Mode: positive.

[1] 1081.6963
155.1038:56
186.0728:102
187.0825:76
204.0873:999 = C8H14NO5+
213.9774:64
366.1460:175
518.4949:99 = C34H64NO2+
528.1960:65
536.5032:138
554.4889:75
653.3891:65
1064.6870:54
Result: [M+H]+ of C54H100N2O19; a weak lead is GA2 t18:0/16:1, CCCCCCCCCC=CCCCCC(=O)NC(COC1OC(CO)C(OC2OC(CO)C(OC3OC(CO)C(O)C(O)C3NC(C)=O)C(O)C2O)C(O)C1O)C(O)C(O)CCCCCCCCCCCCCC or something close to it. This scan alone may not settle the call. RT = 9.6 min

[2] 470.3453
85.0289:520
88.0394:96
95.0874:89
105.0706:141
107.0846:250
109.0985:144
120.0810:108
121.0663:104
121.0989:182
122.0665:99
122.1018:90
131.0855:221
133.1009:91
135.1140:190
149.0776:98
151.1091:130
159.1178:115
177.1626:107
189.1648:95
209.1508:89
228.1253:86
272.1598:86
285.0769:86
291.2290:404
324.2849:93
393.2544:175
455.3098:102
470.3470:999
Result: By mass alone: 133.1009 C10H13+, 131.0855 C10H11+, 120.0810 C8H10N+, 107.0846 C8H11+, 105.0706 C8H9+, 88.0394 C3H6NO2+, 85.0289 C4H5O2+. Possible markers: 120.0810 (phenylalanine immonium). RT = 6.4 min

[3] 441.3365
81.0704:166 = C6H9+
82.0760:55
91.0536:55 = C7H7+
93.0703:118 = C7H9+
95.0859:193 = C7H11+
105.0721:56
107.0854:173 = C8H11+
109.1020:143 = C8H13+
119.0862:61 = C9H11+
121.1023:93
123.1170:125 = C9H15+
135.1172:121 = C10H15+
136.1154:55
137.0962:117 = C9H13O+
139.0771:54
145.1011:57 = C11H13+
147.1170:73 = C11H15+
149.0941:153
149.1329:357 = C11H17+
165.0917:999 = C10H13O2+
166.0946:110
177.0582:100
177.0931:99
189.0928:77
189.1275:65 = C13H17O+
203.1049:139
205.1205:175
231.1393:179
Result: Ion C29H45O3+, likely [M+H]+ of C29H44O3; structure open. Likely class: Prenol lipids. RT = 9.3 min.
Structure candidates for C29H44O3 [M+H]+, most likely first: Vatiquinone, CC(C)=CCCC(C)=CCCC(C)=CCCC(C)(O)CCC1=C(C)C(=O)C(C)=C(C)C1=O 0.47; 13'-hydroxy-alpha-tocotrienol, CC(=CCCC(C)=CCCC(C)=CCCC1(C)CCc2c(C)c(O)c(C)c(C)c2O1)CO 0.08; CC(C)=CCCC(C)=CCCC(C)=CCCC1(C)CCc2c(CO)c(O)c(C)c(C)c2O1 0.05; other 0.40

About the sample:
Species: Mus musculus
Instrument: maXis
Preparation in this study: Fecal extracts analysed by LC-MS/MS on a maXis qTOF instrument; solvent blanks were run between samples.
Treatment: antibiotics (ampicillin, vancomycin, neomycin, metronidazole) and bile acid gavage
Material: feces
Method: maXis qTOF, LC-MS/MS
Time: week 1
Project: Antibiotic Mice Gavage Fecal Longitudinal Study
